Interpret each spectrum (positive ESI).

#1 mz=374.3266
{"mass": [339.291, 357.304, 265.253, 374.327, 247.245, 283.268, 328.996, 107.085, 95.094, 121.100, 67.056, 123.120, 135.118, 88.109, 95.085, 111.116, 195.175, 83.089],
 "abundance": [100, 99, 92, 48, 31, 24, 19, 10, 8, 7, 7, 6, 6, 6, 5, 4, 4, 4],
 "ion": ["C21H39O3+ (loss of H2O + NH3)", "", "C18H33O+", "C21H44NO4+ (precursor)", "", "", "", "", "", "", "", "", "", "", "", "", "C13H23O+", ""]}
A weak lead: MG 18:1, C21H40O4, [M+NH4]+. This ion alone may not settle the call. (p = 0.57). tR 174 s.

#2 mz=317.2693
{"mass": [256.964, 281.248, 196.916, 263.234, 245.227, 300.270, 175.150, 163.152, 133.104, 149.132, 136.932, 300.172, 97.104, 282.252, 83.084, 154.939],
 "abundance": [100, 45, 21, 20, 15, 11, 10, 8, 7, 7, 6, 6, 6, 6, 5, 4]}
Likely formula C18H36O4 ([M+H]+, ion C18H37O4+). Much of the strong signal is not assigned to this ion. tR 177 s.

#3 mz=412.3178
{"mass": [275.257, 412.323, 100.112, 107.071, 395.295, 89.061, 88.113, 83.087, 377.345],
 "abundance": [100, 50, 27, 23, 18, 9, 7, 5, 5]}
Candidate ion formulas, none certain: C22H42N3O4+, score 0.88. The first would be C22H41N3O4 as [M+H]+. If C22H42N3O4+: main product ions: 107.071 C4H11O3+, 100.112 C6H14N+, 88.113 C5H14N+. tR 182 s.

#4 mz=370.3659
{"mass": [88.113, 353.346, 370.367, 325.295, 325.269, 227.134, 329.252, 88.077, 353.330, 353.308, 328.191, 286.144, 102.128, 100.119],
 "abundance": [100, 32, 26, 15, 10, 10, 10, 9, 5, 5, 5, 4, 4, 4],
 "ion": ["C5H14N+", "", "C23H48NO2+ (precursor)", "", "", "", "", "C4H10NO+", "", "", "", "", "C6H16N+", ""]}
Tentative composition C23H48NO2+. A better scan would help confirm this. (p = 0.87). tR 182 s.

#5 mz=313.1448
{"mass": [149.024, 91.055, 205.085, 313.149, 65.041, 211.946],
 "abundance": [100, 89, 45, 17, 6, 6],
 "ion": ["C8H5O3+", "C7H7+", "", "", "", ""]}
[M+H]+ of C19H20O4; probably Benzyl butyl phthalate, CCCCOC(=O)c1ccccc1C(=O)OCc1ccccc1 or a near isomer. (p = 0.81). tR 176 s.
Possible structures for C19H20O4 [M+H]+ (probability): Benzyl butyl phthalate, CCCCOC(=O)c1ccccc1C(=O)OCc1ccccc1 (45%); none of these (55%)

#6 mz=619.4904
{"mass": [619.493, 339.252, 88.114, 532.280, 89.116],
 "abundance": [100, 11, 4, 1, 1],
 "ion": ["C36H68NaO6+ (precursor)", "C18H36NaO4+", "", "", ""]}
Tentative composition C36H68NaO6+. A better scan would help confirm this. (p = 0.70). tR 173 s.

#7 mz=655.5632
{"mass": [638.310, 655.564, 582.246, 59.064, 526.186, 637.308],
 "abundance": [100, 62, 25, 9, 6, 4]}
Tentative composition C38H75N2O6+. This ion alone may not settle the call. Much of the strong signal is not assigned to this ion. tR 173 s.

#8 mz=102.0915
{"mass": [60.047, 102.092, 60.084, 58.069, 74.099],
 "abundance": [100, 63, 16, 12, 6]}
Tentative composition C5H12NO+. tR 171 s.

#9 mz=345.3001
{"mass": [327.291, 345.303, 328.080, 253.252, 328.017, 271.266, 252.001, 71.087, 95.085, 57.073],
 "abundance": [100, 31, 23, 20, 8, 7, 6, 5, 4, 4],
 "ion": ["C20H39O3+ (loss of H2O)", "C20H41O4+ (precursor)", "", "", "", "", "", "", "C7H11+", ""]}
A weak lead: MG 17:0, C20H40O4, [M+H]+. A better scan would help confirm this. (p = 0.50). tR 184 s.

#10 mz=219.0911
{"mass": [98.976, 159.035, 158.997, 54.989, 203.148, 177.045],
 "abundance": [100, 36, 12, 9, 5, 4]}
Reads as metal adduct ion. (p = 0.71). tR 179 s.

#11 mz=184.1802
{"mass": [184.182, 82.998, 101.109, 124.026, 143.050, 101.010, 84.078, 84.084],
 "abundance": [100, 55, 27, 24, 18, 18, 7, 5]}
Tentative composition C10H22N3+. A better scan would help confirm this. tR 184 s.

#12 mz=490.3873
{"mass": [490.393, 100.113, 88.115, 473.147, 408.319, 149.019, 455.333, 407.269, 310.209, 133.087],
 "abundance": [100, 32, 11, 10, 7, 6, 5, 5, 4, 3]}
Tentative composition C30H52NO4+. A better scan would help confirm this. tR 177 s.

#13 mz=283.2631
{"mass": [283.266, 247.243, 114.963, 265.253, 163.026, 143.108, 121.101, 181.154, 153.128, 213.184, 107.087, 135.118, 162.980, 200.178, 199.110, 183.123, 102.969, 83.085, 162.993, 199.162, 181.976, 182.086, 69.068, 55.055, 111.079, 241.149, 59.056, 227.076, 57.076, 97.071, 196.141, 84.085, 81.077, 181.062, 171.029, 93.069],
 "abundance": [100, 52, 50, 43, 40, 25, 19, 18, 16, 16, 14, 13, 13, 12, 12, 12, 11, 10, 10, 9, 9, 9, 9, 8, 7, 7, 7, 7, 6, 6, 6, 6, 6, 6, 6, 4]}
The ion is C18H35O2+. tR 182 s.

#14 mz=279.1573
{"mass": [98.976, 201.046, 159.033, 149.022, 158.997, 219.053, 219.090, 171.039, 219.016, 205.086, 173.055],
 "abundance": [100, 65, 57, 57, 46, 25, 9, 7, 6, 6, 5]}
Likely calcium adduct ion: CaC10H27N2O4+. (p = 0.73). tR 184 s.

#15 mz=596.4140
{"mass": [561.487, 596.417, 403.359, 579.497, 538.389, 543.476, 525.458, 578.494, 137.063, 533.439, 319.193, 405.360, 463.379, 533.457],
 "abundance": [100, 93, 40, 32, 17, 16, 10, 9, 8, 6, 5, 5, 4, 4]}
Tentative composition C33H58NO8+. tR 171 s.

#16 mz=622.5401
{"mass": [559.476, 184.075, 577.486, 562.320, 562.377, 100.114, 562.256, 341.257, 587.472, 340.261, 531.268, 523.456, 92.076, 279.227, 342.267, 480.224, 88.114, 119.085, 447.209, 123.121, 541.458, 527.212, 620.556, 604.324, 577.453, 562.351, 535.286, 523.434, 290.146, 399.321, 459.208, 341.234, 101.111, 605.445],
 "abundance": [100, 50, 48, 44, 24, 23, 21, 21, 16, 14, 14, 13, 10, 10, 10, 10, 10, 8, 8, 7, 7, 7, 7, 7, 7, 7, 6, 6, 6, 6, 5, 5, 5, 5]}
Candidate ion formulas, none certain: C38H72NO5+, score 0.28. Precursor loses C2H7N to 577.486. tR 175 s.

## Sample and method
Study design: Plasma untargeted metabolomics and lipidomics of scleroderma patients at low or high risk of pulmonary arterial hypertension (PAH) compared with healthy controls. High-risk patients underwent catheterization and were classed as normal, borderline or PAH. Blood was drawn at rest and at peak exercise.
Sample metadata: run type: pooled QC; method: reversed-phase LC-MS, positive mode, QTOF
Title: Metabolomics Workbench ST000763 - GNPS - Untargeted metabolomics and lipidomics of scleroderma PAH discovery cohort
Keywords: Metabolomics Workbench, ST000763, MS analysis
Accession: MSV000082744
